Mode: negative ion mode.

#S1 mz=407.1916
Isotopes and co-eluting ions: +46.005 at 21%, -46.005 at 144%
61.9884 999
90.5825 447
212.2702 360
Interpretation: Tentative composition C18H31O10-. Another ion of the same compound would help confirm this. Some main peaks are unassigned, so the spectrum may be mixed. Retention 219 s. CE 30.

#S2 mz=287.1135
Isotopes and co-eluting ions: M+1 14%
56.8927 67
59.0138 999 C2H3O2-
87.0086 96 C3H3O3-
101.0250 95 C4H5O3-
203.9741 121
227.9739 151
243.1254 70
271.9703 84
287.1164 184 precursor
Interpretation: Tentative composition C13H19O7-. Retention 219 s. CE 30.

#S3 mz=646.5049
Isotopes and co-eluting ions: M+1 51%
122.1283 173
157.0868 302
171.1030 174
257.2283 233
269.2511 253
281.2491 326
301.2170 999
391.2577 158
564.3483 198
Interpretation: Candidate ion formulas, none certain: C39H68NO6- (53% of fragment height). If C39H68NO6-: fragment formulas: 301.2170 C20H29O2-, 281.2491 C18H33O2-, 257.2283 C19H29-, 171.1030 C9H15O3-, 157.0868 C8H13O3-. Retention 220 s. CE 30.

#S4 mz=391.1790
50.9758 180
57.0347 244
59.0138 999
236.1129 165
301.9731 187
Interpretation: Unassigned. The spectrum may be mixed. Retention 220 s. CE 30.

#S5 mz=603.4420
87.0093 313 C3H3O3-
122.0028 256
143.0712 535 C7H11O3-
205.1598 999 C14H21O-
281.2488 529 C18H33O2-
282.2510 464
Interpretation: Tentative composition C40H59O4-. A better scan would help confirm this. The spectrum may be mixed. Retention 220 s. CE 30.

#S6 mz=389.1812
59.0138 999 C2H3O2-
79.9616 50
83.0411 37
86.0344 48
87.0086 48 C3H3O3-
181.1723 44
225.1587 50
252.9604 49
367.1256 46
369.2836 57
Interpretation: Ion formula C18H29O9-; adduct and structure open. A better scan would help confirm this. The spectrum may be mixed. Retention 220 s. CE 30.

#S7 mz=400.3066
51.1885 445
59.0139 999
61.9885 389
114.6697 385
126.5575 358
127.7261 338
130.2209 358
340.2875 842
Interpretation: Ion formula C22H42NO5-; adduct and structure open. Retention 220 s. CE 30.

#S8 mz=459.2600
59.0140 999 C2H3O2-
99.9596 234
101.1260 224
113.0606 348 C6H9O2-
118.9022 272
347.6776 249
Interpretation: Tentative composition C23H39O9-. A better scan would help confirm this. The spectrum may be mixed. Retention 220 s. CE 30.

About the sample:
Species: Caenorhabditis elegans
Mass spectrometer: Thermo Orbitrap ID-X Tribrid
This injection: medium: NGM plates with OP50, 51 mM NaCl; time: day 1 adult; method: negative mode lipidomics, C18; material: whole worms (day 1 adults); genotype: osm-8(dr170) mutant; sample source: C.Elegans tissue
Title: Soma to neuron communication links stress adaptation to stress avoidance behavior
